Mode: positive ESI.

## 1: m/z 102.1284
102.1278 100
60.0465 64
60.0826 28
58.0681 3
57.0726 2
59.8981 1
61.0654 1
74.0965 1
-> Tentative composition C6H16N+. Elutes at 2.9 min.

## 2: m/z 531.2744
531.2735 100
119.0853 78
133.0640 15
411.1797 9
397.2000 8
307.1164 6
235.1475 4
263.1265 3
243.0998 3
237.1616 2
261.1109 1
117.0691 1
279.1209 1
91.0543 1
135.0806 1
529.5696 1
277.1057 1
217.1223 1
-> Fragments with one fitting formula: 119.0853 C9H11+. Ranked ion formulas (unconfirmed): C33H39O6+ 0.27. Elutes at 3.0 min.

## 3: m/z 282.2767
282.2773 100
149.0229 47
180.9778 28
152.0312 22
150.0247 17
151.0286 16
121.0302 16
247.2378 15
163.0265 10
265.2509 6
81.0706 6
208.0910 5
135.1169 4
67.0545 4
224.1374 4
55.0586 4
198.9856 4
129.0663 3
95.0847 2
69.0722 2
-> Tentative composition C18H36NO+. A better scan would help confirm this. Elutes at 2.9 min.

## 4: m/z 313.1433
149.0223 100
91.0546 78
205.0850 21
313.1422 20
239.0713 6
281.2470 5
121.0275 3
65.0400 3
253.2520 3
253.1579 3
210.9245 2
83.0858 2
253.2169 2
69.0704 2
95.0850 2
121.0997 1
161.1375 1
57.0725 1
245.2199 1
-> [M+H]+ of C19H20O4; probably Benzyl butyl phthalate, CCCCOC(=O)c1ccccc1C(=O)OCc1ccccc1 or a near isomer. Class: Benzene and substituted derivatives. Elutes at 3.1 min.
Peak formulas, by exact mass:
  313.1422 C19H21O4+ (precursor)
  239.0713 C15H11O3+
  205.0850 C12H13O3+
  149.0223 C8H5O3+
  91.0546 C7H7+
Possible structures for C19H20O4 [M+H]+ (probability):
  Benzyl butyl phthalate, CCCCOC(=O)c1ccccc1C(=O)OCc1ccccc1: 0.90
  not listed: 0.10

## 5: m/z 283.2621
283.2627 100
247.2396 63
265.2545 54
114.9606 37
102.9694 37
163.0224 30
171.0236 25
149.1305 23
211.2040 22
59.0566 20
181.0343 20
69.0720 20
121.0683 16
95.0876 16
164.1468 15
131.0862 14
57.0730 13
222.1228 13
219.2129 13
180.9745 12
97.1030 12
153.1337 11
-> Ion formula C18H35O2+; adduct and structure open. Elutes at 3.0 min.

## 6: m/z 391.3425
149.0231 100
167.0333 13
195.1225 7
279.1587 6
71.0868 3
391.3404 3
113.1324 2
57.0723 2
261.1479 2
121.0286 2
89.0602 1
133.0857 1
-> Ion formula C22H47O5+; adduct and structure open. A better scan would help confirm this. Elutes at 2.6 min.

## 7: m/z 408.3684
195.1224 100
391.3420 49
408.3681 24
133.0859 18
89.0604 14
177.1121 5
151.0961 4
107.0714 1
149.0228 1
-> [M+NH4]+ of C22H46O5; a weak lead is 2-[2-[2-(2-tetradecoxyethoxy)ethoxy]ethoxy]ethanol, CCCCCCCCCCCCCCOCCOCCOCCOCCO or something close to it. Class: Organooxygen compounds. Elutes at 2.6 min.
Peak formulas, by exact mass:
  408.3681 C22H50NO5+ (precursor)
  391.3420 C22H47O5+
  195.1224 C8H19O5+
Possible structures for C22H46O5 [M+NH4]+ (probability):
  2-[2-[2-(2-tetradecoxyethoxy)ethoxy]ethoxy]ethanol, CCCCCCCCCCCCCCOCCOCCOCCOCCO: 0.51
  not listed: 0.49

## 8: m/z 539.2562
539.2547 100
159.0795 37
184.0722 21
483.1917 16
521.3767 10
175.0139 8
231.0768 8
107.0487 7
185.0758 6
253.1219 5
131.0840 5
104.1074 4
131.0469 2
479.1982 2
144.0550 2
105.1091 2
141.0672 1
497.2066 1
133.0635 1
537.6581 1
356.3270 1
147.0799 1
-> Precursor loses C4H8 to 483.1917. Fragments with one fitting formula: 104.1074 C5H14NO+. Elutes at 2.9 min.

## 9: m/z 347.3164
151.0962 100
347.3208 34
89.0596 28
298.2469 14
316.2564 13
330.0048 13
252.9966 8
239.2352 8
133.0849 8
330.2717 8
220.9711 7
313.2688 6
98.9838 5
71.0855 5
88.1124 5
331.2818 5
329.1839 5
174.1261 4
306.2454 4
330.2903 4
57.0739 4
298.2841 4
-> Ion C20H43O4+, likely [M+H]+ of C20H42O4; structure open. Class: Organooxygen compounds. Elutes at 2.7 min.
Peak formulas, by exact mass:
  331.2818 C19H39O4+
  151.0962 C6H15O4+
  71.0855 C5H11+
Possible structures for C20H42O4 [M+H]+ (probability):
  2-[2-(2-tetradecoxyethoxy)ethoxy]ethanol, CCCCCCCCCCCCCCOCCOCCOCCO: 0.44
  2-[2-(2-tetradecan-2-yloxyethoxy)ethoxy]ethanol, CCCCCCCCCCCCC(C)OCCOCCOCCO: 0.03
  not listed: 0.53

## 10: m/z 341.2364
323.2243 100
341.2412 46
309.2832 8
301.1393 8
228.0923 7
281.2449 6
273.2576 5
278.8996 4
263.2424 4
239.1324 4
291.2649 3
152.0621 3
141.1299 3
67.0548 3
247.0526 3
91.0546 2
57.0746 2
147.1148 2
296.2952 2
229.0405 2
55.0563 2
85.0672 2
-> Reads as calcium adduct ion (CaC18H37O3+). Elutes at 3.1 min.

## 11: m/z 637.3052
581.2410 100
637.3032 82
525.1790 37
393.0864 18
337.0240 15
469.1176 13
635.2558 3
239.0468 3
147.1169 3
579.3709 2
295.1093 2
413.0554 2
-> Tentative composition C33H51O8P2+. Another ion of the same compound would help confirm this. Elutes at 2.7 min.
Peak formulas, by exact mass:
  637.3032 C33H51O8P2+ (precursor)
  581.2410 C29H43O8P2+
  525.1790 C25H35O8P2+
  469.1176 C21H27O8P2+
  393.0864 C15H23O8P2+

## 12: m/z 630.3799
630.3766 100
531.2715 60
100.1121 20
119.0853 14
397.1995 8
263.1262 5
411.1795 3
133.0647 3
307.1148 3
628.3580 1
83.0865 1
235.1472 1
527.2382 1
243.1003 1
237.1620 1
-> Fragments with one fitting formula: 119.0853 C9H11+, 100.1121 C6H14N+. Ranked ion formulas (unconfirmed): C39H52NO6+ 0.12. Elutes at 2.9 min.

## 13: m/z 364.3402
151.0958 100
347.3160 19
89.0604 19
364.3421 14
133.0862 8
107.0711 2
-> [M+NH4]+ of C20H42O4; probably 2-[2-(2-tetradecoxyethoxy)ethoxy]ethanol, CCCCCCCCCCCCCCOCCOCCOCCO or a near isomer. Class: Organooxygen compounds. Elutes at 2.7 min.
Peak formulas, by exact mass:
  364.3421 C20H46NO4+ (precursor)
  347.3160 C20H43O4+
  151.0958 C6H15O4+
Possible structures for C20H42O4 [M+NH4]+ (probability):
  2-[2-(2-tetradecoxyethoxy)ethoxy]ethanol, CCCCCCCCCCCCCCOCCOCCOCCO: 0.72
  not listed: 0.28

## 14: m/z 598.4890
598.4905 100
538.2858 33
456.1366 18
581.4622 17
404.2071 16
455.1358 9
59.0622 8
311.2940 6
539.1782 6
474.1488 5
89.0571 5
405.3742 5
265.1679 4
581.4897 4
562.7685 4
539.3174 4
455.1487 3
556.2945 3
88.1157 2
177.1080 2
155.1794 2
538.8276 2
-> Tentative composition C31H68NO9+. A better scan would help confirm this. Elutes at 3.0 min.

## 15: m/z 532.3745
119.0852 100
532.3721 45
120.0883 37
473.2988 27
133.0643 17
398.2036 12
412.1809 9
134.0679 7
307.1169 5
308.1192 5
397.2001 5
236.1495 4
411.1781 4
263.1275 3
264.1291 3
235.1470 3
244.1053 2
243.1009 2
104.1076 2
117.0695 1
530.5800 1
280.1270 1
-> Precursor loses C3H9N to 473.2988. Fragments with one fitting formula: 119.0852 C9H11+. Elutes at 2.9 min.

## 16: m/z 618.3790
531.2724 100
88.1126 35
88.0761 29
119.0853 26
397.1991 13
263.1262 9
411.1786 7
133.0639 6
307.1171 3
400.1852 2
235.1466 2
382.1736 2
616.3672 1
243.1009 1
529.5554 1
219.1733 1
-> Fragments with one fitting formula: 119.0853 C9H11+, 88.1126 C5H14N+, 88.0761 C4H10NO+. Ranked ion formulas (unconfirmed): C38H52NO6+ 0.21. Elutes at 2.9 min.

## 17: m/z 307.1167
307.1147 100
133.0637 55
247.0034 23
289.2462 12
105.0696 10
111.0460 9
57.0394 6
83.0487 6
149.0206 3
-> Tentative composition C16H19O6+. A better scan would help confirm this. Elutes at 3.0 min.
Peak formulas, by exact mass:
  307.1147 C16H19O6+ (precursor)
  133.0637 C9H9O+
  105.0696 C8H9+
  83.0487 C5H7O+
Possible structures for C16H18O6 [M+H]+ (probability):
  C=C(C)C(=O)OC(C)C(C)OC(=O)c1ccccc1C(=O)O: 0.14
  bis(3-oxobutan-2-yl) benzene-1,2-dicarboxylate, CC(=O)C(C)OC(=O)c1ccccc1C(=O)OC(C)C(C)=O: 0.09
  C=C(C)C(=O)OCCC(C)OC(=O)c1ccccc1C(=O)O: 0.05
  2-[4-(2-methylprop-2-enoyloxy)butoxycarbonyl]benzoic acid, C=C(C)C(=O)OCCCCOC(=O)c1ccccc1C(=O)O: 0.03
  C=C(C)C(=O)OCC(CC)OC(=O)c1ccccc1C(=O)O: 0.03
  not listed: 0.66

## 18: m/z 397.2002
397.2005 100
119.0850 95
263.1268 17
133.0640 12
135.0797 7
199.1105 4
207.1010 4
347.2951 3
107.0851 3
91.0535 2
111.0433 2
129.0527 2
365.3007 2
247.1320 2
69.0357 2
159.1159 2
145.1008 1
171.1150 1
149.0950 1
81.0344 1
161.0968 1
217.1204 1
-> Ion formula C24H29O5+; adduct and structure open. Elutes at 3.0 min.
Peak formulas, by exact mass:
  397.2005 C24H29O5+ (precursor)
  263.1268 C15H19O4+
  135.0797 C9H11O+
  133.0640 C9H9O+
  119.0850 C9H11+
Possible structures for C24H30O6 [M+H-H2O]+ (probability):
  Dimethyldibenzylidene sorbitol, Cc1ccc(C2OC3COC(c4ccc(C)c(C)c4)OC3C(C(O)CO)O2)cc1C: 0.21
  Cc1ccc(C)c(C2OC3COC(c4cc(C)ccc4C)OC3C(C(O)CO)O2)c1: 0.04
  not listed: 0.75

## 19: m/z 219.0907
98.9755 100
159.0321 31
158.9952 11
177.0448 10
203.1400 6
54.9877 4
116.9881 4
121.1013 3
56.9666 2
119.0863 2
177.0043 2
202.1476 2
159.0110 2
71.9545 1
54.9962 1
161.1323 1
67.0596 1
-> Reads as metal adduct ion. Elutes at 2.9 min.

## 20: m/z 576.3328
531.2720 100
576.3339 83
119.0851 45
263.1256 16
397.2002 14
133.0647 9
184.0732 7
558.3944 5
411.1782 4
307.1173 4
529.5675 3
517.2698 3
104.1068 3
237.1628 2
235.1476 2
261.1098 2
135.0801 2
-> Precursor loses C2H7N to 531.2720. Fragments with one fitting formula: 119.0851 C9H11+. Ranked ion formulas (unconfirmed): C35H46NO6+ 0.16. Elutes at 2.9 min.

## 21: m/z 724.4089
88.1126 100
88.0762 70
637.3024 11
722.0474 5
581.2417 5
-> Fragments with one fitting formula: 88.1126 C5H14N+, 88.0762 C4H10NO+. Ranked ion formulas (unconfirmed): C34H62NO15+ 0.17. Elutes at 2.6 min.

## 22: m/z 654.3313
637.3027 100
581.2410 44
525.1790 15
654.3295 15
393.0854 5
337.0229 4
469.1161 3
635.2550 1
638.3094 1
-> Tentatively CC(C)(C)c1ccc(OP2(=O)OCC3(CO2)COP(=O)(Oc2ccc(C(C)(C)C)cc2C(C)(C)C)OC3)c(C(C)(C)C)c1 (C33H50O8P2, [M+NH4]+). Elutes at 2.6 min.
Peak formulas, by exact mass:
  654.3295 C33H54NO8P2+ (precursor)
  637.3027 C33H51O8P2+
  581.2410 C29H43O8P2+
  525.1790 C25H35O8P2+
  393.0854 C15H23O8P2+
Possible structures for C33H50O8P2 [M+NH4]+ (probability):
  CC(C)(C)c1ccc(OP2(=O)OCC3(CO2)COP(=O)(Oc2ccc(C(C)(C)C)cc2C(C)(C)C)OC3)c(C(C)(C)C)c1: 0.63
  not listed: 0.37

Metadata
Species: Ovis aries
Dose: medium
Treatment: gestational BPA
Material: plasma
Project: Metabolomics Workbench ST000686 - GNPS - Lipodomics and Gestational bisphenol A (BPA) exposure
